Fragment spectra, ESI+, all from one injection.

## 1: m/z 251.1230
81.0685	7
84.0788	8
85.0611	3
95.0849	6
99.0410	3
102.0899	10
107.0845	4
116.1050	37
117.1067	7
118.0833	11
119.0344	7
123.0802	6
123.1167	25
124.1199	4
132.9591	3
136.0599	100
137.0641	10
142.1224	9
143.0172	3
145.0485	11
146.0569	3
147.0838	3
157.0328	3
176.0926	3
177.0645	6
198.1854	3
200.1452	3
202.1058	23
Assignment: Small ions: 123.1167 C9H15+, 123.0802 C8H11O+, 95.0849 C7H11+, 81.0685 C6H9+. Retention time: 15 s.

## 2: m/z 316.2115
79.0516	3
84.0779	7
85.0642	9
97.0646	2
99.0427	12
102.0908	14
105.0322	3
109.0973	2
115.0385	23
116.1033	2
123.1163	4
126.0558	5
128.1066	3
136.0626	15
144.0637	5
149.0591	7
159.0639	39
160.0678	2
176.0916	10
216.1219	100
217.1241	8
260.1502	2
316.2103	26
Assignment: [M+H]+ of C16H29NO5; a weak lead is COC(=O)CCC(=O)OCCN1C(C)(C)CC(O)CC1(C)C or something close to it. (p = 0.52). Retention time: 16 s.
Peaks:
85.0642 C5H9O+
99.0427 C5H7O2+
102.0908 C5H12NO+
115.0385 C5H7O3+
123.1163 C9H15+
144.0637 C6H10NO3+
149.0591 C9H9O2+
159.0639 C7H11O4+
176.0916 C7H14NO4+
216.1219 C10H18NO4+
316.2103 C16H30NO5+ (precursor)
Chance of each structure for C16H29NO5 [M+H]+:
37% COC(=O)CCC(=O)OCCN1C(C)(C)CC(O)CC1(C)C
6% C=C(CC(=O)OC)OOCCN1C(C)(C)CC(O)CC1(C)C
3% COC(=O)CCC(=O)OCCN1C(C)(C)CCC(O)C1(C)C
54% not listed

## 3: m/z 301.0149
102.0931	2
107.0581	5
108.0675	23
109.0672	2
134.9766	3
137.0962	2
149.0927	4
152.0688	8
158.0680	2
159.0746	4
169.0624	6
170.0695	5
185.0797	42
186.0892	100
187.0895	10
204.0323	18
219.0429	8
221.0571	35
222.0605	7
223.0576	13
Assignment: Mass differences fit SO3 to 221.0571. Tentative formulas, best first: C10H10ClN4O3S+, score 0.11. Retention time: 45 s.

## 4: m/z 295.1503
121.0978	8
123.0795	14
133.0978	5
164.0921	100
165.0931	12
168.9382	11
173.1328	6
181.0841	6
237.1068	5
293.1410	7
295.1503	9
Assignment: [M+H]+ of C12H18N6O3, probably Puromycin aminonucleoside, CN(C)c1ncnc2c1ncn2C1OC(CO)C(N)C1O. (p = 0.80). Retention time: 62 s.
Peaks:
123.0795 C8H11O+
164.0921 C7H10N5+ (*n1cnc2c(N(C)C)ncnc21)
237.1068 C9H13N6O2+
295.1503 C12H19N6O3+ (precursor)
Chance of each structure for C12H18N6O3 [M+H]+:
80% Puromycin aminonucleoside, CN(C)c1ncnc2c1ncn2C1OC(CO)C(N)C1O
5% CN(C)c1ncnc2c1ncn2C1OC(CO)C(O)C1N
15% not listed

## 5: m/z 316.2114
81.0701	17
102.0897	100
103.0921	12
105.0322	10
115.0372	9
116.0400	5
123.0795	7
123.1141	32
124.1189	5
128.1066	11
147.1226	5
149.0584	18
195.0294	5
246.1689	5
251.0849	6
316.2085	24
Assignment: C16H30NO5+; most likely C16H29NO5 as [M+H]+. No structure assigned. (p = 0.88). Retention time: 133 s.
Peaks:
81.0701 C6H9+
102.0897 C5H12NO+
105.0322 C7H5O+
115.0372 C5H7O3+
123.0795 C8H11O+
128.1066 C7H14NO+
149.0584 C9H9O2+
246.1689 C12H24NO4+
316.2085 C16H30NO5+ (precursor)
Chance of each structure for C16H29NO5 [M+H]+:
11% COC(=O)CCC(=O)OCCN1C(C)(C)CC(O)CC1(C)C
3% CC1(C)CC(OC(=O)CCCC(=O)O)CC(C)(C)N1CCO (in silico)
3% COC(=O)CCC(=O)OC1CC(C)(C)N(CCO)C(C)(C)C1 (in silico)
83% not listed

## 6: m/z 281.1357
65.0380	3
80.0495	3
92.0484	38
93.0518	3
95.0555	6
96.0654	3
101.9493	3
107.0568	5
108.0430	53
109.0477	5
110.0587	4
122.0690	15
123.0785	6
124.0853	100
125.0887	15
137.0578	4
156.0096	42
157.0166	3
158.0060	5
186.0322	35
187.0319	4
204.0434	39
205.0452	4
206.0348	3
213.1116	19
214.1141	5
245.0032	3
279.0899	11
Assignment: Small ions: 124.0853 C6H10N3+, 92.0484 C6H6N+. Retention time: 145 s.

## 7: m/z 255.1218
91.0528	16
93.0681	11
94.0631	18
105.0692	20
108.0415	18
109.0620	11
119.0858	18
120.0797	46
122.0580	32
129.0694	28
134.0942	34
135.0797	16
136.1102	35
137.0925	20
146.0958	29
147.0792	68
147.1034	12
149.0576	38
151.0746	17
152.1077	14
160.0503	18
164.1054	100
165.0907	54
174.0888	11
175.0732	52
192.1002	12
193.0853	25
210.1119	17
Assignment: Mass differences fit C6H10O5 to 93.0681. Small ions: 165.0907 C10H13O2+, 146.0958 C10H12N+, 120.0797 C8H10N+, 105.0692 C8H9+, 91.0528 C7H7+. Often a marker: 120.0797 (phenylalanine immonium), 91.0528 (benzyl or tropylium); isomers are possible. Retention time: 148 s.

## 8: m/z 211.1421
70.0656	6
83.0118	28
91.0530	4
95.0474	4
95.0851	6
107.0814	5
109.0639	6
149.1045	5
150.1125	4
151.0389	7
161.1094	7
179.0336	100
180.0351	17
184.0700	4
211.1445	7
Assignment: Ion formula probably C11H19N2O2+. A better scan would help confirm this. Some main peaks are unassigned, so the spectrum may be mixed. Retention time: 163 s.

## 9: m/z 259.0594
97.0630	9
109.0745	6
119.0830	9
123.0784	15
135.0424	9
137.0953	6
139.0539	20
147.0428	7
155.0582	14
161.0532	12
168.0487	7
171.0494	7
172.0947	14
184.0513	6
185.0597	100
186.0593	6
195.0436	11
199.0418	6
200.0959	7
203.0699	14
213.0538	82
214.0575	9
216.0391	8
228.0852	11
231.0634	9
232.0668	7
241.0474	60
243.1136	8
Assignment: C14H11O5+; most likely C14H10O5 as [M+H]+. No structure assigned. (p = 0.77). Retention time: 171 s.
Peaks:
135.0424 C8H7O2+
139.0539 C11H7+
147.0428 C9H7O2+
195.0436 C13H7O2+
203.0699 C12H11O3+
213.0538 C13H9O3+
231.0634 C13H11O4+
241.0474 C14H9O4+

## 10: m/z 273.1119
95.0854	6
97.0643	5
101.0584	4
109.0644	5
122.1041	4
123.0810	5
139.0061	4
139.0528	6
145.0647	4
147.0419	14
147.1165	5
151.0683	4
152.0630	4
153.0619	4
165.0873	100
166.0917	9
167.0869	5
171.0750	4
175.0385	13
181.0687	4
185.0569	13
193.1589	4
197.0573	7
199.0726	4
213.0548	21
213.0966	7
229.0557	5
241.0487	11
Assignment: The ion is C16H17O4+. A better scan would help confirm this. Some main peaks are unassigned, so the spectrum may be mixed. Retention time: 171 s.

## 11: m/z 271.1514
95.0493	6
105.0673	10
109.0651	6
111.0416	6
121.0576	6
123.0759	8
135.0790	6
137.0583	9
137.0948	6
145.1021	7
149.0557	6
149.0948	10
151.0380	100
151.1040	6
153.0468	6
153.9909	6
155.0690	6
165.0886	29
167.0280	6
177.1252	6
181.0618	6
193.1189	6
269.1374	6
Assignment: Ion formula probably C14H23O5+. A better scan would help confirm this. Some main peaks are unassigned, so the spectrum may be mixed. Retention time: 172 s.

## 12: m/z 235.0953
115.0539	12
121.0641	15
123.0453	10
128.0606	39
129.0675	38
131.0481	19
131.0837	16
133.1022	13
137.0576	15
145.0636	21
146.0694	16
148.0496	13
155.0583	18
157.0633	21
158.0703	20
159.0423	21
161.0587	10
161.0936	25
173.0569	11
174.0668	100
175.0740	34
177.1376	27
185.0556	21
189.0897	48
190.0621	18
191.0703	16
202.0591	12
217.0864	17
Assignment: C13H15O4+; most likely C13H14O4 as [M+H]+. No structure assigned. (p = 0.72). Retention time: 174 s.
Peaks:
115.0539 C9H7+
121.0641 C8H9O+
128.0606 C10H8+•
131.0481 C9H7O+
131.0837 C10H11+
145.0636 C10H9O+
157.0633 C11H9O+
159.0423 C10H7O2+
161.0587 C10H9O2+
174.0668 C11H10O2+•
175.0740 C11H11O2+
189.0897 C12H13O2+
190.0621 C11H10O3+•

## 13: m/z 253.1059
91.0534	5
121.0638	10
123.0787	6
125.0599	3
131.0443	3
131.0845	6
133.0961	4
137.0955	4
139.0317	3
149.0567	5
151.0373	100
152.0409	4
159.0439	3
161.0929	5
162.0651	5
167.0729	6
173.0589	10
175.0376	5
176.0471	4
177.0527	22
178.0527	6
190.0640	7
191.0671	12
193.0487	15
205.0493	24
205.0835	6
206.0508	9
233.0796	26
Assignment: C13H17O5+; most likely C13H16O5 as [M+H]+. No structure assigned. (p = 0.81). Retention time: 177 s.
Peaks:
91.0534 C7H7+
121.0638 C8H9O+
123.0787 C8H11O+
131.0845 C10H11+
151.0373 C8H7O3+
173.0589 C11H9O2+
175.0376 C10H7O3+
177.0527 C10H9O3+
193.0487 C10H9O4+
205.0493 C11H9O4+
205.0835 C12H13O3+
Chance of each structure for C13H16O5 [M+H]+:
13% grandinol, Cc1c(O)c(C=O)c(O)c(C(=O)CC(C)C)c1O
87% not listed

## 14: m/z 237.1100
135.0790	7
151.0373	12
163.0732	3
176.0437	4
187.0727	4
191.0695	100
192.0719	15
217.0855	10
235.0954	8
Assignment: Ion formula probably C13H17O4+. A better scan would help confirm this. (p = 0.64). Retention time: 180 s.
Peaks:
135.0790 C9H11O+
151.0373 C8H7O3+
191.0695 C11H11O3+

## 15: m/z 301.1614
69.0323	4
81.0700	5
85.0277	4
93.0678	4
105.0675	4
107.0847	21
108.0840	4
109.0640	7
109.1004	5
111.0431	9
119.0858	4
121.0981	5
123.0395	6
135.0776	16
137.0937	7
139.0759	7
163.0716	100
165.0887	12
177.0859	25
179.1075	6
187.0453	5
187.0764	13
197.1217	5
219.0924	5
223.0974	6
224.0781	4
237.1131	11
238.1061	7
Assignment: Small ions: 109.1004 C8H13+, 107.0847 C8H11+. Retention time: 180 s.

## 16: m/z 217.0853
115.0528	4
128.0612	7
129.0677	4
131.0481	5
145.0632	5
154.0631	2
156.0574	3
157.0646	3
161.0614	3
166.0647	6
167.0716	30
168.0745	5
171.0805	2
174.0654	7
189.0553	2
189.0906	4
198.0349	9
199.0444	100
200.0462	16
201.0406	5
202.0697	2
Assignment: Ion formula probably C13H13O3+. Some main peaks are unassigned, so the spectrum may be mixed. Retention time: 194 s.

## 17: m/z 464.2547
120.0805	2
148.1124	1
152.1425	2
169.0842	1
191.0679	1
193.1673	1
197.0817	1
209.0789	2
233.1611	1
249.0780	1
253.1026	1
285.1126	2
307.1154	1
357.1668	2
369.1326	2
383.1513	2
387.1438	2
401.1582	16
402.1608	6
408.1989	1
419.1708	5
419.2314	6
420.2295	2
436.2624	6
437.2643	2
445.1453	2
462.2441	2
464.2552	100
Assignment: Mass differences fit CH3NO to 419.2314. Small ions: 152.1425 C10H18N+, 120.0805 C8H10N+. Retention time: 195 s.

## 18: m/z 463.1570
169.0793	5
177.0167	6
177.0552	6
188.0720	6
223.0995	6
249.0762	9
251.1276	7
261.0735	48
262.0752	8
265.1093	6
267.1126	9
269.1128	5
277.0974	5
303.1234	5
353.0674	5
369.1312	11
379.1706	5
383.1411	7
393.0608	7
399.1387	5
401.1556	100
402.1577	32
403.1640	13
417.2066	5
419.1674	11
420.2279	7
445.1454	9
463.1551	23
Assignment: C21H28NaO10+; most likely C21H28O10 as [M+Na]+. No structure assigned. Another ion of the same compound would help confirm this. (p = 0.79). Retention time: 197 s.
Peaks:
177.0167 C9H5O4+
251.1276 C14H19O4+
261.0735 C14H13O5+
269.1128 C15H18NaO3+
369.1312 C21H21O6+
399.1387 C20H24NaO7+
401.1556 C20H26NaO7+
419.1674 C20H28NaO8+
445.1454 C21H26NaO9+
463.1551 C21H28NaO10+ (precursor)

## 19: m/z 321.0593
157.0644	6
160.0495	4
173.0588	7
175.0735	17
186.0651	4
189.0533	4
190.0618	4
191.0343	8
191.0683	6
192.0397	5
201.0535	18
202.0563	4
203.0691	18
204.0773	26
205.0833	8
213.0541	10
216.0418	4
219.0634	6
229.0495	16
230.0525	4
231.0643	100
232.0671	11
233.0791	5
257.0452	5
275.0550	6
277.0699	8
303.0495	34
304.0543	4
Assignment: [M+H]+ of C15H12O8; a weak lead is alternarian acid, COc1cc(O)c(C(=O)O)c(-c2c(C)cc(C(=O)O)oc2=O)c1 or something close to it. (p = 0.50). Retention time: 197 s.
Peaks:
157.0644 C11H9O+
173.0588 C11H9O2+
175.0735 C11H11O2+
191.0683 C11H11O3+
201.0535 C12H9O3+
203.0691 C12H11O3+
204.0773 C12H12O3+•
213.0541 C13H9O3+
219.0634 C12H11O4+
231.0643 C13H11O4+
233.0791 C13H13O4+
277.0699 C14H13O6+
303.0495 C15H11O7+

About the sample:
Organism: Talaromyces pinophilus
Mass spectrometer: impact HD
Preparation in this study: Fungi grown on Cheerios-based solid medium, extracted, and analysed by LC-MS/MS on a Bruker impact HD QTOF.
Medium: Cheerios-based medium
Material: fungal culture extract
Title: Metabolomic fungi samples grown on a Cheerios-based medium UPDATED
Keywords: Metabolomic, fungi, Microbes, Cheerios
